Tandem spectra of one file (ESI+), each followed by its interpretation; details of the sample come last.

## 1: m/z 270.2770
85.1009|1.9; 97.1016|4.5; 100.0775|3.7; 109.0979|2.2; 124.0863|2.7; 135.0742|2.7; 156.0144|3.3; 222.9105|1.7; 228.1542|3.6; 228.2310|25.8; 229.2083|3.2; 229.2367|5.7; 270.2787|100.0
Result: C17H36NO+; most likely C17H35NO as [M+H]+. No structure assigned. This scan alone may not settle the call. (p = 0.73). Observed at 7.3 min.
Ranked candidates for C17H35NO [M+H]+: N-(propan-2-yl)tetradecanamide, CCCCCCCCCCCCCC(=O)NC(C)C (0.16); Capsi-amide, CC(=O)NCCCCCCCCCCCCC(C)C (0.03); not listed (0.81)
Peak formulas, by exact mass: 85.1009 C6H13+; 97.1016 C7H13+; 228.2310 C14H30NO+; 270.2787 precursor

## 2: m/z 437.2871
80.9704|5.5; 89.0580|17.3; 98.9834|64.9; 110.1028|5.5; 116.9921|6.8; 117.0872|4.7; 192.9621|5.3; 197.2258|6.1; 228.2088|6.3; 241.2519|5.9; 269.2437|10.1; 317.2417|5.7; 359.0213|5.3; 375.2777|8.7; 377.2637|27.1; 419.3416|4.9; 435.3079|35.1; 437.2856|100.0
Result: Ion formula probably C23H42NaO6+. This scan alone may not settle the call. (p = 0.78). Observed at 7.3 min.
Peak formulas, by exact mass: 197.2258 C14H29+; 241.2519 C16H33O+; 377.2637 C21H38NaO4+; 437.2856 precursor

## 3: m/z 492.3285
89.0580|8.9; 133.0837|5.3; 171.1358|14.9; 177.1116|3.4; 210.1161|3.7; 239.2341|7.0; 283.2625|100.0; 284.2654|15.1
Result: Ion formula probably C28H46NO6+. This scan alone may not settle the call. (p = 0.69). Observed at 7.3 min.
Peak formulas, by exact mass: 283.2625 C18H35O2+

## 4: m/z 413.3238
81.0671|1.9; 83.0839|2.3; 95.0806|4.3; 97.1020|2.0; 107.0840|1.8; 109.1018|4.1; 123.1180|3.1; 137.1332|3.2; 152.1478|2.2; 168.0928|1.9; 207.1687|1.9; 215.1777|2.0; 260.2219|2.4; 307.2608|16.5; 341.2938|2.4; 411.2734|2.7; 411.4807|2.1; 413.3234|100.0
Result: Ion formula probably C24H45O5+. This scan alone may not settle the call. Observed at 7.3 min.

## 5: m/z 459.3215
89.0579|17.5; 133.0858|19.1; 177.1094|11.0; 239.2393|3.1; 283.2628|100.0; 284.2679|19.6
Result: Ion formula probably C27H43N2O4+. This scan alone may not settle the call. (p = 0.71). Observed at 7.3 min.
Peak formulas, by exact mass: 283.2628 C18H35O2+

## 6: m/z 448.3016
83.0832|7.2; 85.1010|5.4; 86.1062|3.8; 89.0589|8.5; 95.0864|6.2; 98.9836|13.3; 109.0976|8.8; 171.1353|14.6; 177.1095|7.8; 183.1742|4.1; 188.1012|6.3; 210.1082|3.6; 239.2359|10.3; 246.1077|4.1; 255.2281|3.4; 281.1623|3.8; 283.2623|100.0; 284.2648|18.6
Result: Small ions: 89.0589 C4H9O2+, 85.1010 C6H13+. No confident formula. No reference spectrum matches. Observed at 7.3 min.

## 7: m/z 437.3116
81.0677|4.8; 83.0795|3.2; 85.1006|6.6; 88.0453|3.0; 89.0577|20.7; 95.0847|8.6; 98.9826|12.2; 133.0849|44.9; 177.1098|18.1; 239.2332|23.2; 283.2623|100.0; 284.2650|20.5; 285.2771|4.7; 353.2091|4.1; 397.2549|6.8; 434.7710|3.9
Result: Small ions: 95.0847 C7H11+, 85.1006 C6H13+. No confident formula. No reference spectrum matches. Observed at 7.4 min.

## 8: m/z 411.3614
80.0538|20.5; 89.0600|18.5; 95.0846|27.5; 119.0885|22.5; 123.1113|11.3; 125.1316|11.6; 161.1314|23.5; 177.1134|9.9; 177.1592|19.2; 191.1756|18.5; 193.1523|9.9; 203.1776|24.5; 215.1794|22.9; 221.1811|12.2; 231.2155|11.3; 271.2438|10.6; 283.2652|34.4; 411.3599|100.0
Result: Ion formula probably C29H47O+. Observed at 7.4 min.

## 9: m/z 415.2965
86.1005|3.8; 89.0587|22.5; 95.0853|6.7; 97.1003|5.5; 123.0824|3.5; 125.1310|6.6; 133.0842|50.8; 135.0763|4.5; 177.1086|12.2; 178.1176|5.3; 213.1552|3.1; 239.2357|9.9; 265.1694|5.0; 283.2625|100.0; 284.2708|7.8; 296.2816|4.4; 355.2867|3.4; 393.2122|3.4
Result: Small ions: 97.1003 C7H13+, 95.0853 C7H11+, 89.0587 C4H9O2+. No confident formula. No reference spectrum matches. Observed at 7.4 min.

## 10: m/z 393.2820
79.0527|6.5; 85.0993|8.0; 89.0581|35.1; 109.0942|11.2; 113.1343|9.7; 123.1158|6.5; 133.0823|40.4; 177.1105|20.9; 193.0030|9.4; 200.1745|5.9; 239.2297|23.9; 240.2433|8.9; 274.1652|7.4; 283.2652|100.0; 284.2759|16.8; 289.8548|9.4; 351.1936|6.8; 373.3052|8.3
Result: Ion formula probably C23H38NO4+. What was isolated is the M+1 isotope of that ion. Observed at 7.4 min.

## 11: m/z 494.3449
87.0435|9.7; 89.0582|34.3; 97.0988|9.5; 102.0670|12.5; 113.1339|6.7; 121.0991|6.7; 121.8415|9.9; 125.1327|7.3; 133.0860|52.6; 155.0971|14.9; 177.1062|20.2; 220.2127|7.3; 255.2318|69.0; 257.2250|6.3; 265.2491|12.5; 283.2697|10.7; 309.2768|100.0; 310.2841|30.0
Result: Ion formula probably C28H48NO6+. This scan alone may not settle the call. (p = 0.66). Observed at 7.4 min.
Peak formulas, by exact mass: 87.0435 C4H7O2+; 125.1327 C9H17+; 255.2318 C16H31O2+; 257.2250 C19H29+; 309.2768 C20H37O2+

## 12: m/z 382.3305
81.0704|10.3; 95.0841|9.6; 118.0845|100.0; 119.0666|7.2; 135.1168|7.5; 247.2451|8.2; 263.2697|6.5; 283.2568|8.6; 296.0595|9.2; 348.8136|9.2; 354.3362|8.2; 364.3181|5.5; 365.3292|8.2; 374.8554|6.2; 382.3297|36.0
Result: The ion is C23H44NO3+. This scan alone may not settle the call. Some main peaks are unassigned, so the spectrum may be mixed. Observed at 7.4 min.

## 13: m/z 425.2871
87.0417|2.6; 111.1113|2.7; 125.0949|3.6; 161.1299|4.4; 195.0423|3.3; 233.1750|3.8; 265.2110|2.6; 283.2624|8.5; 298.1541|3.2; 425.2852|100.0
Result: [M+Na]+ of C22H42O6; probably Span 40, CCCCCCCCCCCCCCCC(=O)OCC(O)C1OCC(O)C1O or a near isomer. Class: Fatty Acyls. This scan alone may not settle the call. (p = 0.84). Observed at 7.5 min.
Ranked candidates for C22H42O6 [M+Na]+: Span 40, CCCCCCCCCCCCCCCC(=O)OCC(O)C1OCC(O)C1O (0.39); ascr#28, CC(CCCCCCCCCCCCCC(=O)O)OC1OC(C)C(O)CC1O (0.03); not listed (0.58)
Peak formulas, by exact mass: 125.0949 C8H13O+; 233.1750 C12H25O4+; 283.2624 C18H35O2+; 425.2852 precursor

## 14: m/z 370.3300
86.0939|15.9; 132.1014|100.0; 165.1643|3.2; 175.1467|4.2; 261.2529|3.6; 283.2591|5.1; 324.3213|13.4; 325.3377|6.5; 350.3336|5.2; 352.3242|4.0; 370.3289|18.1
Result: The ion is C22H44NO3+. This scan alone may not settle the call. (p = 0.97). Observed at 7.5 min.
Peak formulas, by exact mass: 132.1014 C6H14NO2+; 175.1467 C13H19+; 370.3289 precursor

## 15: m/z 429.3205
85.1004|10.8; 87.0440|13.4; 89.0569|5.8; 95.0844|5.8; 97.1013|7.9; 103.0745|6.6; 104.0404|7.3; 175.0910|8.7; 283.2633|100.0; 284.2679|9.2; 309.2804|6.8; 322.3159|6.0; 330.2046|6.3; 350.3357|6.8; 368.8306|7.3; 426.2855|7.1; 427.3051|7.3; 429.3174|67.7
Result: Ion formula probably C24H45O6+. (p = 0.83). Observed at 7.5 min.
Peak formulas, by exact mass: 85.1004 C6H13+; 87.0440 C4H7O2+; 95.0844 C7H11+; 97.1013 C7H13+; 103.0745 C5H11O2+; 283.2633 C18H35O2+; 429.3174 precursor

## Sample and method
Species: Homo sapiens
Instrument: maXis
Study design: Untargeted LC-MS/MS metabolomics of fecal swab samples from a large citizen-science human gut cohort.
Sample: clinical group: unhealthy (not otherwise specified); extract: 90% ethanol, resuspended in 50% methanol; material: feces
Study: AmericanGut3K dataset
Keywords: Fecal
Accession: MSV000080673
